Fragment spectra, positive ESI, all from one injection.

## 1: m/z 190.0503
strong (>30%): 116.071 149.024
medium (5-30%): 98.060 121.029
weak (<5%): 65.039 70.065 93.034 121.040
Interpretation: Best ion formula, uncertain: C10H8NO3+. Confidence 0.86. The spectrum may be mixed. RT = 22.3 min CE 40.
Peaks:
- 149.024 C8H5O3+ (C2H3N lost)
- 121.029 C7H5O2+ (C3H3NO lost)

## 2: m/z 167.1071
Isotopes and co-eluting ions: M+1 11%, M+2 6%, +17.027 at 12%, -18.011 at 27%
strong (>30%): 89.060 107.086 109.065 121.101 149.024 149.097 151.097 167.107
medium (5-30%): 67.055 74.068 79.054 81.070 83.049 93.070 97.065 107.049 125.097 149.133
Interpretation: Likely formula C10H14O2 ([M+H]+, ion C10H15O2+). Confidence 0.86. RT = 22.3 min CE 40.
Peaks:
- 167.107 C10H15O2+ precursor
- 149.097 C10H13O+ (H2O lost)
- 125.097 C8H13O+ (C2H2O lost)
- 121.101 C9H13+ (CH2O2 lost)
- 109.065 C7H9O+ (C3H6O lost)
- 107.086 C8H11+ (C2H4O2 lost)
- 107.049 C7H7O+ (C3H8O lost)
- 97.065 C6H9O+ (C4H6O lost)
- 93.070 C7H9+ (C3H6O2 lost)
- 83.049 C5H7O+ (C5H8O lost)
- 81.070 C6H9+ (C4H6O2 lost)
- 79.054 C6H7+ (C4H8O2 lost)
- 67.055 C5H7+

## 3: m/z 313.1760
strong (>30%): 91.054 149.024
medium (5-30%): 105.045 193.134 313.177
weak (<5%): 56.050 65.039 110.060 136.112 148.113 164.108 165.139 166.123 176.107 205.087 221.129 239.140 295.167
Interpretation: Candidate ion formulas, none certain: C15H25N2O5+ (97% of fragment height). If right, neutral C15H24N2O5, [M+H]+. Assuming C15H25N2O5+: assigned ions: 193.134 C11H17N2O+, 165.139 C10H17N2+, 149.024 C8H5O3+, 105.045 C6H5N2+, 91.054 C7H7+. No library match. The spectrum may be mixed. RT = 22.3 min CE 40.

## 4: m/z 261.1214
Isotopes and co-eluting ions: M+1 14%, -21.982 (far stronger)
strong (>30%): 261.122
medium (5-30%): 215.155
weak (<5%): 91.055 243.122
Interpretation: Best ion formula, uncertain: C12H18N2NaO3+. RT = 22.3 min CE 40.

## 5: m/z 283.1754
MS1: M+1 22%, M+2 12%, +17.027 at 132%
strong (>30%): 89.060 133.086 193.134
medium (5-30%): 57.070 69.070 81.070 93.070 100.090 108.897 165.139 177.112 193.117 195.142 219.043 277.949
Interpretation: Likely Hexaethylene glycol, OCCOCCOCCOCCOCCOCCO (C12H26O7, [M+H]+). Class: Organooxygen compounds. Confidence 0.71. RT = 22.3 min CE 40.
Peaks:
- 177.112 C8H17O4+ (*CCOCCOCCOCCO)
- 133.086 C6H13O3+ (*CCOCCOCCO)
- 93.070 C7H9+
- 89.060 C4H9O2+ (*CCOCCO)
- 81.070 C6H9+
- 69.070 C5H9+
- 57.070 C4H9+
Candidates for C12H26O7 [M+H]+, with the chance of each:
- Hexaethylene glycol, OCCOCCOCCOCCOCCOCCO, p=0.71
- not listed, p=0.29

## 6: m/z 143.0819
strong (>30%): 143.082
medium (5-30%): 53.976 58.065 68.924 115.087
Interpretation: Likely formula C6H10N2O2 ([M+H]+, ion C6H11N2O2+). Class: Carboxylic acids and derivatives. Confidence 0.73. The spectrum may be mixed. RT = 22.3 min CE 40.
Peaks:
- 143.082 C6H11N2O2+ precursor
- 115.087 C5H11N2O+ (CO lost)
- 58.065 C3H8N+ (C3H3NO2 lost)
Candidates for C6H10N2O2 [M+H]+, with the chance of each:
- Cyclo(-Ala-Ala), CC1NC(=O)C(C)NC1=O, p=0.37
- 1,6-dimethylpiperazine-2,5-dione, CC1C(=O)NCC(=O)N1C, p=0.11
- N-[(3S)-4-methyl-2-oxopyrrolidin-3-yl]formamide, CC1CNC(=O)C1NC=O, p=0.04
- not listed, p=0.48

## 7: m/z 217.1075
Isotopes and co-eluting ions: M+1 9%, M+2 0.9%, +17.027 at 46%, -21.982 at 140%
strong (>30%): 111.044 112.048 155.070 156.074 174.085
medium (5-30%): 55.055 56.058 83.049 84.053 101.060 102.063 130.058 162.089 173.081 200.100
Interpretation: Best ion formula, uncertain: C10H17O5+. This spectrum alone may not be enough to confirm it. Much of the strong signal is not assigned to this ion. RT = 22.4 min CE 40.

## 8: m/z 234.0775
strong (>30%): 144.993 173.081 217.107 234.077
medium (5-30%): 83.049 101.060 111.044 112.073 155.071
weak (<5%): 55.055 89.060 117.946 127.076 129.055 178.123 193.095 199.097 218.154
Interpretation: Best ion formula, uncertain: C7H17NNaO4S+. The spectrum may be mixed. RT = 22.4 min CE 40.

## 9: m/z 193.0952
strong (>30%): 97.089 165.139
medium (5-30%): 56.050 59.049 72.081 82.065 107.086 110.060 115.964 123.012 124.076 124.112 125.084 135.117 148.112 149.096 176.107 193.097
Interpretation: Best ion formula, uncertain: C8H14N2NaO2+. This ion alone may not settle the call. The spectrum may be mixed. RT = 22.4 min CE 40.

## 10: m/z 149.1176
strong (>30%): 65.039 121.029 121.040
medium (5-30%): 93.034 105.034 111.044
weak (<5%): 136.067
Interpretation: Best ion formula, uncertain: C7H17O3+. The spectrum may be mixed. RT = 22.4 min CE 40.

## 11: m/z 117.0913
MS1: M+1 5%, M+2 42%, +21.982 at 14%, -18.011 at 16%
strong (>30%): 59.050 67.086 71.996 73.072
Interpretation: The ion is C6H13O2+. Possibly formed in the source. RT = 22.4 min CE 40.

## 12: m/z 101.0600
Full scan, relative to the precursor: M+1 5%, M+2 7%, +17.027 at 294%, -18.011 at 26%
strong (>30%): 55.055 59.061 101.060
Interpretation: Likely formula C5H8O2 ([M+H]+, ion C5H9O2+). RT = 22.4 min CE 40.

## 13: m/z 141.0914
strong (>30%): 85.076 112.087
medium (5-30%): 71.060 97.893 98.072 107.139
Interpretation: Likely formula C8H12O2 ([M+H]+, ion C8H13O2+). The spectrum may be mixed. RT = 22.4 min CE 40.

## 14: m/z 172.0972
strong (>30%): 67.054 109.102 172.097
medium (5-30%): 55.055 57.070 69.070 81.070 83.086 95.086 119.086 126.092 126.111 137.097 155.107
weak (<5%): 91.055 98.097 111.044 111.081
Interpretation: The ion is C8H14NO3+. The spectrum may be mixed. RT = 22.4 min CE 40.

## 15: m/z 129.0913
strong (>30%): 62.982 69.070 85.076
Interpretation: The ion is C7H13O2+. The spectrum may be mixed. RT = 22.4 min CE 40.

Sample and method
MS platform: Thermo Q Exactive HF-X Orbitrap
Run details: run type: pooled QC; method: positive ion data-dependent MS/MS; chromatography: HILIC; SeQuant ZIC- pHILIC (150 x 2.1mm,5um); material: Blood (serum)
Data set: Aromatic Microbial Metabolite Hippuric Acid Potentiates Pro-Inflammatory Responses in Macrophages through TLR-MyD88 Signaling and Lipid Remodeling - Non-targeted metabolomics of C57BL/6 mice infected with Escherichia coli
